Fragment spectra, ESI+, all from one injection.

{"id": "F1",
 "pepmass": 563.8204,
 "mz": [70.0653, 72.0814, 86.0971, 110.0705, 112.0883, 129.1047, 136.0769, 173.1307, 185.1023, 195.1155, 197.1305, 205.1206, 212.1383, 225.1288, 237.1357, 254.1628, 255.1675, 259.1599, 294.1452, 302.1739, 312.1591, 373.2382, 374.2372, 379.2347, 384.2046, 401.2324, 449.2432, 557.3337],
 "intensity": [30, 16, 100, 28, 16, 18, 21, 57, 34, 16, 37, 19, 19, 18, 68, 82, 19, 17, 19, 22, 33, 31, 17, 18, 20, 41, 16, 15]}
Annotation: Fragments with one fitting formula: 86.0971 C5H12N+, 72.0814 C4H10N+, 70.0653 C4H8N+. Commonly read as 86.0971 (leucine or isoleucine immonium), 70.0653 (proline immonium), though other structures fit. Formula: undetermined. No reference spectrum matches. Observed at 4.3 min.

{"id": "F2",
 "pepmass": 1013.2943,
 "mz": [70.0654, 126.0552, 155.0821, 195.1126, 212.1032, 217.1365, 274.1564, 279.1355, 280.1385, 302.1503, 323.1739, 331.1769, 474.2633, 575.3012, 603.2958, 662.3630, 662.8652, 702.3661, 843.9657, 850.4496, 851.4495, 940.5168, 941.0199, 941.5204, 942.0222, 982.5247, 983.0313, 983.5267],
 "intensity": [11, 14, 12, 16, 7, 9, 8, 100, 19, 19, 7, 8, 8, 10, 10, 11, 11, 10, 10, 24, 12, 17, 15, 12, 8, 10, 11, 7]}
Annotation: Fragments with one fitting formula: 126.0552 C6H8NO2+, 70.0654 C4H8N+. Formula: undetermined. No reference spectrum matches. Observed at 4.4 min.

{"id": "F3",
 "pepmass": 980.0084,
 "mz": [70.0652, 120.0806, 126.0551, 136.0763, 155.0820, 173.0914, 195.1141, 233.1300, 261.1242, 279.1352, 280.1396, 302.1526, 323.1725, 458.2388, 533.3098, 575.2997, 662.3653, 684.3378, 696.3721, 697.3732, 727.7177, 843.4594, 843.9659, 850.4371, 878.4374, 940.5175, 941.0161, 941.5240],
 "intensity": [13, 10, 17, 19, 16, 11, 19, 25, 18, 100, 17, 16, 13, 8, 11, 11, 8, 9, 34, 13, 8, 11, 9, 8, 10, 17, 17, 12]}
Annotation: Fragments with one fitting formula: 173.0914 C7H13N2O3+, 136.0763 C8H10NO+, 120.0806 C8H10N+, 70.0652 C4H8N+. Commonly read as 136.0763 (tyrosine immonium), though other structures fit. Formula: undetermined. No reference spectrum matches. Observed at 4.4 min.

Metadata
Species: Homo sapiens
Instrument: maXis
Preparation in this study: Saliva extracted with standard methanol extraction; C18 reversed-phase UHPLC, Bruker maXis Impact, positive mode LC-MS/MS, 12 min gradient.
Sample: extract: methanol; time: time point 6; material: saliva
Title: SEED - Saliva Metabolomics
Repository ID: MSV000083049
